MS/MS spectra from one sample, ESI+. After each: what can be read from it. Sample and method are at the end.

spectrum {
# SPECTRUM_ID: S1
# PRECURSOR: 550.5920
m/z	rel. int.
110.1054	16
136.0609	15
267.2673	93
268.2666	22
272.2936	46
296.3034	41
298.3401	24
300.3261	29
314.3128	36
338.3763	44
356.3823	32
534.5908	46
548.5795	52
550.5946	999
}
Tentative composition C37H76NO+. This scan alone may not settle the call. Elutes at 12.0 min.

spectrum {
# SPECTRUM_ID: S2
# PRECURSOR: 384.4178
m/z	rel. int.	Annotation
131.1637	46
156.1701	76
226.2497	68
239.0704	46
272.2988	70
282.3123	121
310.3462	85	C21H44N+
328.3575	999	C21H46NO+
329.3630	247
338.3777	544	C23H48N+
339.3797	87
381.4189	77
382.4406	331
384.4165	74	precursor
}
Tentative composition C25H54NO+. This scan alone may not settle the call. Estimated probability 0.88. Elutes at 12.0 min.

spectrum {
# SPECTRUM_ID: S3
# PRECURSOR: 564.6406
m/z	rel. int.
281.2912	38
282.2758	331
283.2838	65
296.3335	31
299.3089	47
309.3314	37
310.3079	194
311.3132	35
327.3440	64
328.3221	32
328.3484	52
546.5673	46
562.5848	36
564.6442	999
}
Ion formula C39H82N+; adduct and structure open. This scan alone may not settle the call. Elutes at 11.9 min.

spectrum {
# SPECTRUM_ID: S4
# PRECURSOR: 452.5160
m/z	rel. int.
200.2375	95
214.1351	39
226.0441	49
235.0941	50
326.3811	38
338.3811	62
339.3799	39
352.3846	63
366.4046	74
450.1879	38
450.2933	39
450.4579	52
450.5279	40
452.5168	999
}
Tentative composition C31H66N+. This scan alone may not settle the call. Elutes at 11.6 min.

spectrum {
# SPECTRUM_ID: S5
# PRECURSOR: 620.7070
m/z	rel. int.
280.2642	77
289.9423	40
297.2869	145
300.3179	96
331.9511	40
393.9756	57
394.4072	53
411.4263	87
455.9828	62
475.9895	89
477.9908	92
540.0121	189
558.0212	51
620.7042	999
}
Reads as inorganic or metal-containing ion. This scan alone may not settle the call. Estimated probability 0.73. Elutes at 11.4 min.

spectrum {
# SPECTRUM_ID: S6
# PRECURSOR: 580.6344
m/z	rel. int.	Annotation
252.2653	61
282.3101	136
284.3501	58
300.3253	999	C19H42NO+
301.3331	121
325.3582	97
326.3745	58
338.3833	65
340.3992	78
354.3485	54
356.3869	69	C23H50NO+
516.5375	57
578.6276	662
580.6375	530	precursor
}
Tentative composition C39H82NO+. This scan alone may not settle the call. Estimated probability 0.76. Elutes at 11.6 min.

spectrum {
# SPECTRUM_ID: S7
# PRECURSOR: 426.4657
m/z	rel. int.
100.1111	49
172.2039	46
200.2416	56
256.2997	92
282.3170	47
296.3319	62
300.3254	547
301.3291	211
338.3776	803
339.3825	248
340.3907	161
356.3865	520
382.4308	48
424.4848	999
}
Ion formula C28H60NO+; adduct and structure open. This scan alone may not settle the call. Elutes at 11.7 min.

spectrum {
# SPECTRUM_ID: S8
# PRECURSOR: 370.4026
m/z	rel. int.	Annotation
170.1902	36
198.2175	24
212.2386	30
240.2693	38
254.2871	31
268.2987	61	C18H38N+
282.3153	999	C19H40N+
283.3185	161
284.3302	110	C19H42N+
300.3241	533
301.3265	96
338.3747	28
368.4210	46
370.4038	91	precursor
}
Tentative composition C24H52NO+. This scan alone may not settle the call. Estimated probability 0.71. Elutes at 11.4 min.

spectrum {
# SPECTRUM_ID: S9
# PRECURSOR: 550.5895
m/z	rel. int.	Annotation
111.1159	22	C8H15+
133.9730	32
184.1642	23
239.2358	32	C16H31O+
267.2675	98	C18H35O+
272.2941	46	C17H38NO+
273.2994	24
284.3332	23
340.3872	28
356.3876	94	C23H50NO+
357.3929	33
534.5856	22
548.5839	38
550.5909	999	precursor
}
Tentative composition C37H76NO+. This scan alone may not settle the call. Estimated probability 0.81. Elutes at 11.5 min.

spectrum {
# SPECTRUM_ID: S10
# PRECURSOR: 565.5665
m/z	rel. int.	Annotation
281.2951	126	C18H37N2+
282.2789	999	C18H36NO+
283.2812	225
284.2823	27
299.3055	169	C18H39N2O+
300.3112	33
309.3247	151
310.3096	942	C20H40NO+
311.3123	224
312.3141	42
327.3339	148
328.3416	52
565.5640	26	precursor
}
Likely N-[2-(hexadecanoylamino)ethyl]octadecanamide, CCCCCCCCCCCCCCCCCC(=O)NCCNC(=O)CCCCCCCCCCCCCCC or a close isomer (C36H72N2O2, [M+H]+). Class: Fatty Acyls. Estimated probability 0.73. Elutes at 11.4 min.
Structure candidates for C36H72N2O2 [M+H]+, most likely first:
N-[2-(hexadecanoylamino)ethyl]octadecanamide, CCCCCCCCCCCCCCCCCC(=O)NCCNC(=O)CCCCCCCCCCCCCCC 0.73
something else 0.27

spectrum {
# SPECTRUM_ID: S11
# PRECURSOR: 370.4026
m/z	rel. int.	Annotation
142.1564	39
156.1745	60	C10H22N+
170.1863	33
226.2522	60	C15H32N+
240.2649	43
268.3018	59
282.3149	999	C19H40N+
283.3185	167
284.3293	73
300.3231	521
301.3288	121
326.3760	35
368.4190	36
370.4001	99	precursor
}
Tentative composition C24H52NO+. This scan alone may not settle the call. Estimated probability 0.74. Elutes at 11.4 min.

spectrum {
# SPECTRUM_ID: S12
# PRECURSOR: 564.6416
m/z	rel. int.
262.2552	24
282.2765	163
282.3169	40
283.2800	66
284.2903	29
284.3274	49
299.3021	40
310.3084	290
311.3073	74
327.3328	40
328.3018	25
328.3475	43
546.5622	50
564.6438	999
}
Ion formula C39H82N+; adduct and structure open. This scan alone may not settle the call. Elutes at 11.8 min.

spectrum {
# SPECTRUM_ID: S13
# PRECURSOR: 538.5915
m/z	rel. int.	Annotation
133.0691	41
194.2062	27
282.2770	262
282.3085	76
283.2878	42
284.2969	31
284.3250	25
300.3261	999	C19H42NO+
301.3274	241
302.3031	29
338.3776	35
339.3851	40
535.5590	31
536.6108	189
}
Tentative composition C36H76NO+. Estimated probability 0.84. Elutes at 11.5 min.

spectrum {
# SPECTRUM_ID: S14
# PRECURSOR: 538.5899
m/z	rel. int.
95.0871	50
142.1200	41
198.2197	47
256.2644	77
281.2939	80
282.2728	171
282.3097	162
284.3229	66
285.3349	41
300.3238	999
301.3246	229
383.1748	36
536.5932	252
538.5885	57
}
Tentative composition C36H76NO+. This scan alone may not settle the call. Elutes at 11.5 min.

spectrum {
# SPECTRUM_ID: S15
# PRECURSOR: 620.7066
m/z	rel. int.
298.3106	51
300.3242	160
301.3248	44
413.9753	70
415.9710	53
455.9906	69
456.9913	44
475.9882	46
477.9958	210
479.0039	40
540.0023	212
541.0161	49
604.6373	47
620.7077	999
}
Reads as inorganic or metal-containing ion. This scan alone may not settle the call. Estimated probability 0.76. Elutes at 11.9 min.

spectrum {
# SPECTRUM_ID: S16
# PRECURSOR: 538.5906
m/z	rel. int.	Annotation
254.2749	45
281.2930	53
282.2790	341
283.2854	111
296.3304	43	C20H42N+
298.3145	60
299.3050	42
300.3262	999	C19H42NO+
301.3287	285
338.3818	109
384.4129	56
499.2894	48
536.6061	141
538.5940	58	precursor
}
Tentative composition C36H76NO+. Estimated probability 0.84. Elutes at 11.3 min.

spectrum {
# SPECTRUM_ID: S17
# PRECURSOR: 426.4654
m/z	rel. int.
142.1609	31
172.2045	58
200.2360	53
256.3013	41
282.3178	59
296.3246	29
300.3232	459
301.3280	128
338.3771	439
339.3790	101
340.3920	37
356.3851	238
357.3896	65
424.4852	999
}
Tentative composition C28H60NO+. This scan alone may not settle the call. Some main peaks are unassigned, so the spectrum may be mixed. Elutes at 11.6 min.

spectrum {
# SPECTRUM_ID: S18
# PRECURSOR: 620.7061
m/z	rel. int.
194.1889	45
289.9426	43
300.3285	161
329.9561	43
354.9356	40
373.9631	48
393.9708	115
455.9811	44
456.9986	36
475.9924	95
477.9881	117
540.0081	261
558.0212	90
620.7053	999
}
Reads as inorganic or metal-containing ion. This scan alone may not settle the call. Estimated probability 0.78. Elutes at 11.3 min.

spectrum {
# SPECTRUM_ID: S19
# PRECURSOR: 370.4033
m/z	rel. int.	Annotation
156.1743	27
184.2056	33
198.2179	26
226.2549	39
254.2843	35
268.2982	29
282.3145	999	C19H40N+
283.3182	152
284.3294	94
300.3270	473	C19H42NO+
301.3289	99
338.3784	69	C23H48N+
368.4219	38
370.4024	98	precursor
}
Tentative composition C24H52NO+. This scan alone may not settle the call. Estimated probability 0.75. Elutes at 11.4 min.

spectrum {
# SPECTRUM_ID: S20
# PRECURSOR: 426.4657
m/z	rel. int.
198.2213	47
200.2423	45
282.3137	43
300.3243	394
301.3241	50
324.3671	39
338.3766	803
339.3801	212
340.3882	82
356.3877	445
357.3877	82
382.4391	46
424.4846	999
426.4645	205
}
Ion formula C28H60NO+; adduct and structure open. This scan alone may not settle the call. Elutes at 11.7 min.

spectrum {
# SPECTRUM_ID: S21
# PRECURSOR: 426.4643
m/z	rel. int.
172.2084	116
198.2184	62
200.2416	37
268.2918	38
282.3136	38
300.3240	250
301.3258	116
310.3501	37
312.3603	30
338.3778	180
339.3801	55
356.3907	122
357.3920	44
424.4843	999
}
Tentative composition C28H60NO+. This scan alone may not settle the call. Some main peaks are unassigned, so the spectrum may be mixed. Elutes at 11.6 min.

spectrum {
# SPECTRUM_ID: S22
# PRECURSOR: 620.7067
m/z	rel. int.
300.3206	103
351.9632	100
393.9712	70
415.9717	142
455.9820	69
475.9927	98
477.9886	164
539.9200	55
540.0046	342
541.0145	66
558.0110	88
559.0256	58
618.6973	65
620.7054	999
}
Reads as inorganic or metal-containing ion. This scan alone may not settle the call. Estimated probability 0.74. Elutes at 11.9 min.

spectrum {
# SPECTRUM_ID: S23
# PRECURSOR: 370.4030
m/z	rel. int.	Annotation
100.1138	69
184.2114	35
198.2201	37
212.2366	57	C14H30N+
254.2814	46
268.3042	47
269.3046	54
282.3146	999	C19H40N+
283.3191	201
284.3264	107
300.3264	623	C19H42NO+
301.3289	152
368.4272	96
370.4024	99	precursor
}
Tentative composition C24H52NO+. This scan alone may not settle the call. Estimated probability 0.76. Elutes at 11.3 min.

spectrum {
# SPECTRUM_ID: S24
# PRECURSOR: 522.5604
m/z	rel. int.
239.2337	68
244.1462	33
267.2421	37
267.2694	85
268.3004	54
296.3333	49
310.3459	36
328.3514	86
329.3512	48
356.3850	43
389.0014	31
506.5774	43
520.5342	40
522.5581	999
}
Tentative composition C35H72NO+. This scan alone may not settle the call. Elutes at 12.0 min.

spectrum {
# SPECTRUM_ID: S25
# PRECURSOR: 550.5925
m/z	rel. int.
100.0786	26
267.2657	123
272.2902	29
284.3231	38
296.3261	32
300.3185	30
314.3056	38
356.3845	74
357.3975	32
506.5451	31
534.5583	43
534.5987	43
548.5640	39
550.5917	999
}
Tentative composition C37H76NO+. This scan alone may not settle the call. Elutes at 12.0 min.

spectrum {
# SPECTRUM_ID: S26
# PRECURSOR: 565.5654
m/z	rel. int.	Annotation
281.2936	154	C18H37N2+
282.2782	999	C18H36NO+
283.2815	226
284.2844	21
299.3037	127
300.3098	34
309.3258	177	C20H41N2+
310.3094	995	C20H40NO+
311.3129	224
312.3195	31
327.3340	108
328.3405	29
565.5664	27	precursor
}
Likely N-[2-(hexadecanoylamino)ethyl]octadecanamide, CCCCCCCCCCCCCCCCCC(=O)NCCNC(=O)CCCCCCCCCCCCCCC or a close isomer (C36H72N2O2, [M+H]+). Class: Fatty Acyls. Estimated probability 0.73. Elutes at 11.5 min.
Structure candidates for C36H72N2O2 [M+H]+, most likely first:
N-[2-(hexadecanoylamino)ethyl]octadecanamide, CCCCCCCCCCCCCCCCCC(=O)NCCNC(=O)CCCCCCCCCCCCCCC 0.73
something else 0.27

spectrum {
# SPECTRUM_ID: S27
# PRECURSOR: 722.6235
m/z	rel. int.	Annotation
107.0729	26	C7H9N+•
200.1256	48	C8H19NNaO3+
236.1495	120	C10H22NO5+
263.2442	26
373.2865	26
460.3610	127	C25H50NO6+
480.3730	29
498.3891	99
551.3298	39
553.3645	27
601.5174	26
685.4293	141
720.6066	34
722.6265	999	precursor
}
Tentative composition C42H85NNaO6+. This ion alone may not settle the call. Estimated probability 0.86. Elutes at 11.5 min.

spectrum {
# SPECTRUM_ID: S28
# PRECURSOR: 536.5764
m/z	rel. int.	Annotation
137.0926	19
256.2643	20	C16H34NO+
281.2914	20
282.2787	111	C18H36NO+
282.3123	20
283.2833	20
284.2970	216
284.3395	24
285.3278	20
299.2984	20
300.2680	19
300.3268	472	C19H42NO+
301.3284	58
536.5751	999	precursor
}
Tentative composition C36H74NO+. Estimated probability 0.80. Elutes at 11.9 min.

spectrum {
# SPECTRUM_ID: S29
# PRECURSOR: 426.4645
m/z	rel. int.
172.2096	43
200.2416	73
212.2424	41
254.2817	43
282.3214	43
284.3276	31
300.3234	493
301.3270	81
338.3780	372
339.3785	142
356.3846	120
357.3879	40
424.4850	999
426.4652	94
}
Tentative composition C28H60NO+. This scan alone may not settle the call. Elutes at 11.6 min.

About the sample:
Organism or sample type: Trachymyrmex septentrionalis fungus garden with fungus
Instrument: maXis
Extract: dichloromethane-methanol 2:1
Method: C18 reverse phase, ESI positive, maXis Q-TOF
Strain: JKS1884
Material: fungus garden
Title: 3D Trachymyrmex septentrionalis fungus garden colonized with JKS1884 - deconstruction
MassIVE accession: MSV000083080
